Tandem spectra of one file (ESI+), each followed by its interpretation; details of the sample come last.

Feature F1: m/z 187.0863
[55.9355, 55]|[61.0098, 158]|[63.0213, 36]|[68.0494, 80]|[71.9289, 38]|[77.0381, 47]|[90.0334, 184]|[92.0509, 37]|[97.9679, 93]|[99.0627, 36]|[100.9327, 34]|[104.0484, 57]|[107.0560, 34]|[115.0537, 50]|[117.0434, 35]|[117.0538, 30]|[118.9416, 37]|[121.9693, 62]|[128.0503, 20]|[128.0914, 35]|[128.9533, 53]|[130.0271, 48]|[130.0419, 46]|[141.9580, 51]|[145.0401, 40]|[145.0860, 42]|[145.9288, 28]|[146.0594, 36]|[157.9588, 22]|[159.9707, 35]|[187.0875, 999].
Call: Likely formula C11H10N2O ([M+H]+, ion C11H11N2O+). Elutes at 0.3 min.

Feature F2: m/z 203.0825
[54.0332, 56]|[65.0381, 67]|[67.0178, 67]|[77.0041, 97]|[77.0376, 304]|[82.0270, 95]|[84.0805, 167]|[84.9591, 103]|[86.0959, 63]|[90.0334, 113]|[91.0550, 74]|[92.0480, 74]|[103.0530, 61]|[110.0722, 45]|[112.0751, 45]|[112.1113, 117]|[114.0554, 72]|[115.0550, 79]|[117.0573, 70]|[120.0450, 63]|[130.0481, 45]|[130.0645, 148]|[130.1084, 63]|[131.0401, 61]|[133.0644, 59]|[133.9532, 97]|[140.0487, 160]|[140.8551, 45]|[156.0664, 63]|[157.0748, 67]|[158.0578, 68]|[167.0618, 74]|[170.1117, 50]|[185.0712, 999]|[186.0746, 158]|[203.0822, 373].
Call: [M+H]+ of C11H10N2O2; best candidate, uncertain: Vasicinone, O=c1c2ccccc2nc2n1CCC2O. A better scan would help confirm this. (p = 0.54). Elutes at 1.0 min.
Assigned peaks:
- 54.0332 = C3H4N+
- 65.0381 = C5H5+
- 67.0178 = C4H3O+
- 90.0334 = C6H4N+
- 91.0550 = C7H7+
- 114.0554 = C5H8NO2+ loss of C6H3N
- 115.0550 = C9H7+ loss of C2H4N2O2
- 120.0450 = C7H6NO+ loss of C4H5NO
- 130.0645 = C9H8N+ loss of C2H3NO2
- 133.0644 = C9H9O+ loss of C2H2N2O
- 140.0487 = C10H6N+ loss of CH5NO2
- 185.0712 = C11H9N2O+ loss of H2O
- 203.0822 = C11H11N2O2+ precursor
Candidates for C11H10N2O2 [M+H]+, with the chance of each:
- Vasicinone, O=c1c2ccccc2nc2n1CCC2O 0.54
- other 0.46

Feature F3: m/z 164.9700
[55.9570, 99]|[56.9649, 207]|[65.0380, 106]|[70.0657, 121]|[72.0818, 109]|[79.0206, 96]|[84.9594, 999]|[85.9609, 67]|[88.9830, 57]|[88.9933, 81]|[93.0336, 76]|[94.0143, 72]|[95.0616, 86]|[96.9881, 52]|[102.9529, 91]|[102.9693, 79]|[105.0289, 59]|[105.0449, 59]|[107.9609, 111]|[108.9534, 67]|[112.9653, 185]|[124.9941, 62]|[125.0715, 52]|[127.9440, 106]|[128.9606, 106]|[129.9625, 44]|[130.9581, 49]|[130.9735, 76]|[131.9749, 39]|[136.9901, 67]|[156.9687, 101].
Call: Reads as inorganic or metal-containing ion. (p = 0.65). Elutes at 1.0 min.

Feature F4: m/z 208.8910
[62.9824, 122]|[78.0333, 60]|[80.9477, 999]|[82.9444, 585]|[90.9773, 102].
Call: Reads as inorganic or metal-containing ion. (p = 0.80). Elutes at 1.2 min.

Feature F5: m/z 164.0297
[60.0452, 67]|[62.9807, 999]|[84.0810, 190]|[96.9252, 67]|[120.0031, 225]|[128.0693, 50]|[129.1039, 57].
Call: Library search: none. No formula scored well. Elutes at 1.2 min.

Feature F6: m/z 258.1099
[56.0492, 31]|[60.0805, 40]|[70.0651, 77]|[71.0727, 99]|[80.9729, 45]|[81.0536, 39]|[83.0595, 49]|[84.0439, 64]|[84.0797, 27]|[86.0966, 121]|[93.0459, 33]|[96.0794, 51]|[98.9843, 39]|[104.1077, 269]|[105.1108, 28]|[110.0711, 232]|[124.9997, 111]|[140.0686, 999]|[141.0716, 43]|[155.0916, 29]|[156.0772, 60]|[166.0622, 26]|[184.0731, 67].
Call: The ion is C8H21NO6P+. Some main peaks are unassigned, so the spectrum may be mixed. Elutes at 1.2 min.

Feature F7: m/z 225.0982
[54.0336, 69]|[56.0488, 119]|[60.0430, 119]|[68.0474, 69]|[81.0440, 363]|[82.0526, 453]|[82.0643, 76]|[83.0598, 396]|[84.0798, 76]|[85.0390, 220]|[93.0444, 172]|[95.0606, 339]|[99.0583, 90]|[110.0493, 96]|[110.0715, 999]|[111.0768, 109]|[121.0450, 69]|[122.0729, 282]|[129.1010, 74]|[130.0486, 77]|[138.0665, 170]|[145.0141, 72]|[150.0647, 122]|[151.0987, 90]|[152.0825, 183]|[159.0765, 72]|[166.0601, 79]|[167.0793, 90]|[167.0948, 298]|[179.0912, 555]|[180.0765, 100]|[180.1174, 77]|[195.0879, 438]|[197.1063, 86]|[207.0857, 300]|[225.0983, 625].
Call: Likely formula C9H12N4O3 ([M+H]+, ion C9H13N4O3+). (p = 0.90). Elutes at 1.2 min.
Assigned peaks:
- 54.0336 = C3H4N+
- 56.0488 = C3H6N+
- 81.0440 = C4H5N2+
- 82.0643 = C5H8N+
- 83.0598 = C4H7N2+
- 85.0390 = C3H5N2O+
- 93.0444 = C5H5N2+
- 95.0606 = C5H7N2+
- 110.0715 = C5H8N3+
- 138.0665 = C6H8N3O+ loss of C3H5NO2
- 151.0987 = C7H11N4+ loss of C2H2O3
- 152.0825 = C7H10N3O+ loss of C2H3NO2
- 159.0765 = C6H11N2O3+ loss of C3H2N2
- 180.0765 = C8H10N3O2+ loss of CH3NO
- 195.0879 = C8H11N4O2+ loss of CH2O
- 225.0983 = C9H13N4O3+ precursor
Candidates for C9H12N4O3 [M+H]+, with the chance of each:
- O=C1NC(Cc2cnc[nH]2)C(=O)NC1CO (in silico) 0.13
- other 0.87

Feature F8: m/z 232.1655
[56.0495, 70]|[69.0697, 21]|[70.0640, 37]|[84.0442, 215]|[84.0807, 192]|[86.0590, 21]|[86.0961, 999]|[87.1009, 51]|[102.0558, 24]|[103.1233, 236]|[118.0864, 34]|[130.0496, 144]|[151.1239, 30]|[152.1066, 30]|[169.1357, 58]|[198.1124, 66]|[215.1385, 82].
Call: Likely 2-amino-5-(5-aminopentylamino)-5-oxopentanoic acid, NCCCCCNC(=O)CCC(N)C(=O)O (C10H21N3O3, [M+H]+). Class: Carboxylic acids and derivatives. (p = 0.74). Elutes at 1.2 min.
Assigned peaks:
- 56.0495 = C3H6N+
- 84.0442 = C4H6NO+
- 84.0807 = C5H10N+
- 86.0961 = C5H12N+ (piece *CCCCCN)
- 103.1233 = C5H15N2+ (piece *NCCCCCN)
- 130.0496 = C5H8NO3+ (piece *C(=O)CCC(N)C(=O)O)
- 215.1385 = C10H19N2O3+ loss of NH3
Candidates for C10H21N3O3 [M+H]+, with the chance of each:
- 2-amino-5-(5-aminopentylamino)-5-oxopentanoic acid, NCCCCCNC(=O)CCC(N)C(=O)O 0.74
- other 0.26

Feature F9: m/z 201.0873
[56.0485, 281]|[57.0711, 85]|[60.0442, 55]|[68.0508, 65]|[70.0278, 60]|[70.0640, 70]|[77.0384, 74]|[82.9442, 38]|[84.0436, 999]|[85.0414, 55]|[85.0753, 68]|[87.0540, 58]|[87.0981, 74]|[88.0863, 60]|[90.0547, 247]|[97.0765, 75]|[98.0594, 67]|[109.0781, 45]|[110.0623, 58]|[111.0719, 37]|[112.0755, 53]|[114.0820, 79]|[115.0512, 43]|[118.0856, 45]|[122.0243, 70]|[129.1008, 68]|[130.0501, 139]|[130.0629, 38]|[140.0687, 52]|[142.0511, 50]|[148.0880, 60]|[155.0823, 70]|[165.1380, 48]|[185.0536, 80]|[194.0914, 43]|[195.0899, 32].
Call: Likely formula C8H12N2O4 ([M+H]+, ion C8H13N2O4+). Class: Carboxylic acids and derivatives. (p = 0.77). Elutes at 1.3 min.
Assigned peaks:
- 60.0442 = C2H6NO+
- 77.0384 = C6H5+
- 84.0436 = C4H6NO+
- 85.0753 = C4H9N2+
- 90.0547 = C3H8NO2+
- 97.0765 = C5H9N2+
- 98.0594 = C5H8NO+
- 112.0755 = C6H10NO+ loss of C2H3NO3
- 115.0512 = C4H7N2O2+ loss of C4H6O2
- 118.0856 = C5H12NO2+ loss of C3HNO2
- 122.0243 = C6H4NO2+ loss of C2H9NO2
- 130.0501 = C5H8NO3+ loss of C3H5NO
- 155.0823 = C7H11N2O2+ loss of CH2O2
Candidates, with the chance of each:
- Alanine glutamate, CC(N)C(=O)NC(CCC(=O)O)C(=O)O as [M+H-H2O]+ 0.07
- 2-[[(2S)-5-oxopyrrolidine-2-carbonyl]amino]propanoic acid, CC(NC(=O)C1CCC(=O)N1)C(=O)O as [M+H]+ 0.05
- other 0.88

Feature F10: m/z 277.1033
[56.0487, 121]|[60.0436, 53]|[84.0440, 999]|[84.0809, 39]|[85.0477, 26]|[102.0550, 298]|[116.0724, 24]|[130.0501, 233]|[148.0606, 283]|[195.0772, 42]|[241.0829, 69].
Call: Tentatively Glu-glu, NC(CCC(=O)O)C(=O)NC(CCC(=O)O)C(=O)O or a related isomer (C10H16N2O7, [M+H]+). (p = 0.69). Elutes at 1.3 min.
Assigned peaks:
- 56.0487 = C3H6N+
- 60.0436 = C2H6NO+
- 84.0440 = C4H6NO+
- 102.0550 = C4H8NO2+
- 130.0501 = C5H8NO3+
- 148.0606 = C5H10NO4+
- 195.0772 = C9H11N2O3+ loss of CH6O4
- 241.0829 = C10H13N2O5+ loss of 2 H2O
Candidates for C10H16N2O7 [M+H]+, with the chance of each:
- Glu-glu, NC(CCC(=O)O)C(=O)NC(CCC(=O)O)C(=O)O 0.69
- .gamma.-Glutamyl-L-glutamic Acid, NC(CCC(=O)NC(CCC(=O)O)C(=O)O)C(=O)O 0.07
- other 0.24

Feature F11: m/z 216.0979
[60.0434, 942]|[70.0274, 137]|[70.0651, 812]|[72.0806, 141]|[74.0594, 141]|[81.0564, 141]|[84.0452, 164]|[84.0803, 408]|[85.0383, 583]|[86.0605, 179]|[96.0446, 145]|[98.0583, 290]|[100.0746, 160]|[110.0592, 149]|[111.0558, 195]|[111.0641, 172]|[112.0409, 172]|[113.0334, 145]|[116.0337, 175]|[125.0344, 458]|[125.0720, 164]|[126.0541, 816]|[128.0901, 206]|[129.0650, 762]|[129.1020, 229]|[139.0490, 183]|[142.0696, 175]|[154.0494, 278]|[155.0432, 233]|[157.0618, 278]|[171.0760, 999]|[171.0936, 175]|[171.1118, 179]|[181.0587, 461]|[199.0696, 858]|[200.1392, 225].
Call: Ion formula probably C8H14N3O4+. A better scan would help confirm this. Elutes at 1.4 min.

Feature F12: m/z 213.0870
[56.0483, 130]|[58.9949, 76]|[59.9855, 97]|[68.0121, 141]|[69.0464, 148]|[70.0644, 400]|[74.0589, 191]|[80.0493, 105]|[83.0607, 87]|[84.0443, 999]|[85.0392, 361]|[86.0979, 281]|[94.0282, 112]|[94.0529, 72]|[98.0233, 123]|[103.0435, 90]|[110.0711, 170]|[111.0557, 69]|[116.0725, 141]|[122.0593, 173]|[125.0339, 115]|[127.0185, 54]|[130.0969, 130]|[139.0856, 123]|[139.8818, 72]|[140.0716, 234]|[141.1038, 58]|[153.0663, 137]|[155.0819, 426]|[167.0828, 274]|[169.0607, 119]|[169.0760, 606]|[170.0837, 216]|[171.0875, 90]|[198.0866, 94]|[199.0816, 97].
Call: Ion formula probably C9H13N2O4+. May be an in-source fragment. (p = 0.89). Elutes at 1.4 min.
Assigned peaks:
- 70.0644 = C4H8N+
- 80.0493 = C5H6N+
- 83.0607 = C4H7N2+
- 84.0443 = C4H6NO+
- 85.0392 = C3H5N2O+
- 94.0282 = C5H4NO+
- 98.0233 = C4H4NO2+
- 111.0557 = C5H7N2O+
- 122.0593 = C7H8NO+ loss of C2H5NO3
- 125.0339 = C5H5N2O2+ loss of C4H8O2
- 140.0716 = C7H10NO2+ loss of C2H3NO2
- 153.0663 = C7H9N2O2+ loss of C2H4O2
- 155.0819 = C7H11N2O2+ loss of C2H2O2
- 169.0607 = C7H9N2O3+ loss of C2H4O

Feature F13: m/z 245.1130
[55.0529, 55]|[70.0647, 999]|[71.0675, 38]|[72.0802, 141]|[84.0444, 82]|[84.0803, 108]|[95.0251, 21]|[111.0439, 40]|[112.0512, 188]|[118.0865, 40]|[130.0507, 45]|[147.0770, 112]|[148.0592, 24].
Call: Tentatively Prolylglutamic acid, O=C(O)CCC(NC(=O)C1CCCN1)C(=O)O or a related isomer (C10H16N2O5, [M+H]+). (p = 0.62). Elutes at 1.4 min.
Assigned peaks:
- 70.0647 = C4H8N+
- 72.0802 = C4H10N+
- 84.0444 = C4H6NO+
- 84.0803 = C5H10N+
- 111.0439 = C6H7O2+
- 130.0507 = C5H8NO3+
- 147.0770 = C5H11N2O3+ loss of C5H6O2
Candidates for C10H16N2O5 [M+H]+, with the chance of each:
- Prolylglutamic acid, O=C(O)CCC(NC(=O)C1CCCN1)C(=O)O 0.62
- other 0.38

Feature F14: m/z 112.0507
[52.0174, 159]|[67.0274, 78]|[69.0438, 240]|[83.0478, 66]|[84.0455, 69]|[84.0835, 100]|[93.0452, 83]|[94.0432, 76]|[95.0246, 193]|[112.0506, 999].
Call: [M+H]+ of C4H5N3O; best candidate, uncertain: Cytosine, N=c1ccnc(O)[nH]1. A better scan would help confirm this. (p = 0.60). Elutes at 1.5 min.
Assigned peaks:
- 52.0174 = C3H2N+ loss of CH4N2O
- 69.0438 = C3H5N2+ loss of HNCO
- 95.0246 = C4H3N2O+ loss of NH3
- 112.0506 = C4H6N3O+ precursor
Candidates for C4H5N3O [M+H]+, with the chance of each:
- Cytosine, N=c1ccnc(O)[nH]1 0.60
- other 0.40

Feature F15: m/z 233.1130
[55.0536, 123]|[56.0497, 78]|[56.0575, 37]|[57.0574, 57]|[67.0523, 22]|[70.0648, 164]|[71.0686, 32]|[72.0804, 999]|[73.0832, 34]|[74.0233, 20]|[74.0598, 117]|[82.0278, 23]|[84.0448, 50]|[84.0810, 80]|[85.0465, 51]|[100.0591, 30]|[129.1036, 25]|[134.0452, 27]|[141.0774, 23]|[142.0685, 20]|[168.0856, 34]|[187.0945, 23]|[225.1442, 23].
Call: Tentatively H-val-asp-oh, CC(C)C(N)C(=O)NC(CC(=O)O)C(=O)O or a related isomer (C9H16N2O5, [M+H]+). (p = 0.68). Elutes at 1.5 min.
Assigned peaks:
- 55.0536 = C4H7+
- 56.0497 = C3H6N+
- 70.0648 = C4H8N+
- 72.0804 = C4H10N+
- 74.0598 = C3H8NO+
- 84.0448 = C4H6NO+
- 84.0810 = C5H10N+
Candidates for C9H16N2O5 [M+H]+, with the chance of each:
- H-val-asp-oh, CC(C)C(N)C(=O)NC(CC(=O)O)C(=O)O 0.68
- other 0.32

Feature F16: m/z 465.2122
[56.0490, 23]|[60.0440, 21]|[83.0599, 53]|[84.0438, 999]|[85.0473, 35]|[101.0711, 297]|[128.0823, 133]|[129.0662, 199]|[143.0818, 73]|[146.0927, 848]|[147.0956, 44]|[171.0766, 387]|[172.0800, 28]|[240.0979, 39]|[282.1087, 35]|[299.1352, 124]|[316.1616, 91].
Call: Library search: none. No formula scored well. By mass alone: 171.0766 C7H11N2O3+, 146.0927 C5H12N3O2+, 143.0818 C6H11N2O2+, 129.0662 C5H9N2O2+, 101.0711 C4H9N2O+, 84.0438 C4H6NO+, 83.0599 C4H7N2+. Elutes at 1.6 min.

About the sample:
Organism: Pseudomonas aeruginosa
Mass spectrometer: timsTOF Pro
Preparation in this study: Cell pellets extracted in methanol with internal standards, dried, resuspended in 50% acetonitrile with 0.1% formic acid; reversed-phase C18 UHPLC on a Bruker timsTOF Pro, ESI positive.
Medium: LB medium
Method: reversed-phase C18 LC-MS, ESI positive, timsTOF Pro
Extract: methanol
Material: bacterial cell pellet
Time: grown to OD600 about 2
Strain: isolate F2165
Dataset: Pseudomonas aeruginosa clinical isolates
Keywords: Pseudomonas aeruginosa
MassIVE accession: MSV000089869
